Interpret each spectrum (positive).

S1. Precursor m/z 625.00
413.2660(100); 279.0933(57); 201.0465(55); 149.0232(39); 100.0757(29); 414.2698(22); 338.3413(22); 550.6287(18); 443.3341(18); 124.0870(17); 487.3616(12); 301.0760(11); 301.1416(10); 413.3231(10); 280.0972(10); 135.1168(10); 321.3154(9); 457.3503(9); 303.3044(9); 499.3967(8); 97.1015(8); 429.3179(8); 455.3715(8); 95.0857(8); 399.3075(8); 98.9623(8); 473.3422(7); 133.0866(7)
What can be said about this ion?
Reads as siloxane background ion. A better scan would help confirm this. Eluted at 12.8 min.

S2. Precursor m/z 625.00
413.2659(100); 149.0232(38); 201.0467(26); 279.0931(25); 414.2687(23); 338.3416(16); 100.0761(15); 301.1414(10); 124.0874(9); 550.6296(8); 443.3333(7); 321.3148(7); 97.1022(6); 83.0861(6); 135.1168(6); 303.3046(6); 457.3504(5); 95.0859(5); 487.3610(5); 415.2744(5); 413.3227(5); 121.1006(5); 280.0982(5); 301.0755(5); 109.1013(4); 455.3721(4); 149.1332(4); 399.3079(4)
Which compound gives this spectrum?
Reads as siloxane background ion. A better scan would help confirm this. Eluted at 12.8 min.

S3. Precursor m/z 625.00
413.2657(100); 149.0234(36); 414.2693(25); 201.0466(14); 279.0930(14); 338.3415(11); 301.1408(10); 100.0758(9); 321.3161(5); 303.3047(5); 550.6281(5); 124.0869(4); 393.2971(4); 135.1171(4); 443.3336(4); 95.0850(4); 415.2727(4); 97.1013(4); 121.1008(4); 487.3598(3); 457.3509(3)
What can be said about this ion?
Reads as siloxane background ion. A better scan would help confirm this. Eluted at 12.8 min.

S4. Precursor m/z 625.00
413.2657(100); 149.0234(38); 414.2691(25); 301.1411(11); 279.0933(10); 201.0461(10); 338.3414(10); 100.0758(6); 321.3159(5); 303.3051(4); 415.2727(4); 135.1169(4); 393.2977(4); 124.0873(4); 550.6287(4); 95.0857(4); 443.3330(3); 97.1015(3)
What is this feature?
Reads as siloxane background ion. A better scan would help confirm this. Eluted at 12.8 min.

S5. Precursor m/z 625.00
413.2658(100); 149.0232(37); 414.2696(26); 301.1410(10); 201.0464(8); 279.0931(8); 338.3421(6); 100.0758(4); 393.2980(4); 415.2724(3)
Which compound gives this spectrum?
Reads as siloxane background ion. A better scan would help confirm this. Eluted at 12.8 min.

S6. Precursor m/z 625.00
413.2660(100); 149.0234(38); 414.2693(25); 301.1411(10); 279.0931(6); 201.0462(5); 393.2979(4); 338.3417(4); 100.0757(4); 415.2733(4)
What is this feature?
Reads as siloxane background ion. A better scan would help confirm this. Eluted at 12.8 min.

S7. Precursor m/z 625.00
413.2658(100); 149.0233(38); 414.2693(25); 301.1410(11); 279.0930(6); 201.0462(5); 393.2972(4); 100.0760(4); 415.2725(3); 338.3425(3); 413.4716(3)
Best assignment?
Reads as siloxane background ion. A better scan would help confirm this. Eluted at 12.8 min.

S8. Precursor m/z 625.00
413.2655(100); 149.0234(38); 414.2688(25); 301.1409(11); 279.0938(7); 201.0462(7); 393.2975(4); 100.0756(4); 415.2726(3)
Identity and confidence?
Reads as siloxane background ion. A better scan would help confirm this. Eluted at 12.8 min.

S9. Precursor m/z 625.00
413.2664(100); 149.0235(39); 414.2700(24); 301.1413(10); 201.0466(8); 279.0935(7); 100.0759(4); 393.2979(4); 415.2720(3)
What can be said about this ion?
Reads as siloxane background ion. A better scan would help confirm this. Eluted at 12.8 min.

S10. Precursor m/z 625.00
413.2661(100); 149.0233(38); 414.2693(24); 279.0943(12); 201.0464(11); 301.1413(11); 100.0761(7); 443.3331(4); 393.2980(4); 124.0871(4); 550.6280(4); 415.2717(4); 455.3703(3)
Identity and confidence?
Reads as siloxane background ion. A better scan would help confirm this. Eluted at 12.8 min.

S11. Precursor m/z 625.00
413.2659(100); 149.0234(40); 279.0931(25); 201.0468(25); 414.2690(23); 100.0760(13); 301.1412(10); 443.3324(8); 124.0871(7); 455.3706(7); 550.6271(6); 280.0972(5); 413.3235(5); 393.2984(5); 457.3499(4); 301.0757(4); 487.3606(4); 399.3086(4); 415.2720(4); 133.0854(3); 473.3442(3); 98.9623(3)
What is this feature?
Reads as siloxane background ion. A better scan would help confirm this. Eluted at 12.8 min.

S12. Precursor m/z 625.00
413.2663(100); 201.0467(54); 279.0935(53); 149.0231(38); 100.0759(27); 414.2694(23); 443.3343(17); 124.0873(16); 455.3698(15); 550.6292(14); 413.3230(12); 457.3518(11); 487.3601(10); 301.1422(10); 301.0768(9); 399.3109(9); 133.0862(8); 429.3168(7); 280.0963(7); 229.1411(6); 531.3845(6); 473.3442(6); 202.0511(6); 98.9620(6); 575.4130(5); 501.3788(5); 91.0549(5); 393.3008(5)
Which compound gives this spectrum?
Reads as siloxane background ion. A better scan would help confirm this. Eluted at 12.8 min.

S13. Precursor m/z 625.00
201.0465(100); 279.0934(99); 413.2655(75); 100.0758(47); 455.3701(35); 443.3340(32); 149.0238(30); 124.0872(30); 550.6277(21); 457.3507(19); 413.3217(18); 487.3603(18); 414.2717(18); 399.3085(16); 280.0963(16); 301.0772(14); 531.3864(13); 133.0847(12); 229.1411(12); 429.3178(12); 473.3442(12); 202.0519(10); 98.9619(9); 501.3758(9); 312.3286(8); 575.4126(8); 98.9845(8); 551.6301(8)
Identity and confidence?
Reads as siloxane background ion. A better scan would help confirm this. Eluted at 12.8 min.

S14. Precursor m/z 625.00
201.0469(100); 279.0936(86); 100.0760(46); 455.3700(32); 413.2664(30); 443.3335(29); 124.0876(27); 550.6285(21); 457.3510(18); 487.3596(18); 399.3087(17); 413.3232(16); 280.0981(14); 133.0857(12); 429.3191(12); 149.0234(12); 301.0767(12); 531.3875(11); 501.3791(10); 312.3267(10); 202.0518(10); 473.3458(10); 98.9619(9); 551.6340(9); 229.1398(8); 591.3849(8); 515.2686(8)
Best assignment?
Reads as siloxane background ion. A better scan would help confirm this. Eluted at 12.8 min.

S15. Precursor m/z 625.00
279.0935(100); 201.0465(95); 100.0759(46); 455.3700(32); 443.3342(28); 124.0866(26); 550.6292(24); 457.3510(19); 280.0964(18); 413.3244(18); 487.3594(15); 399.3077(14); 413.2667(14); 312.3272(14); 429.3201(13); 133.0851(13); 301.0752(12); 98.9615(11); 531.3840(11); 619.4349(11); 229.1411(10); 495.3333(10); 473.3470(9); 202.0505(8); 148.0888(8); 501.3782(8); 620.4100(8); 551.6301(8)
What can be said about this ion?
Reads as siloxane background ion. A better scan would help confirm this. Eluted at 12.8 min.

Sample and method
Source given for the study: cover crops
Preparation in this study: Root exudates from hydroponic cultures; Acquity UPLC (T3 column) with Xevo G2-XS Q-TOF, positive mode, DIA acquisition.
This injection: material: root exudate; method: UPLC T3 column, positive mode, Q-TOF DIA; setting: hydroponic
Study: CoverCrop RootExudates LCMS/MS DIA
Keywords: cover crops, root exudates
Repository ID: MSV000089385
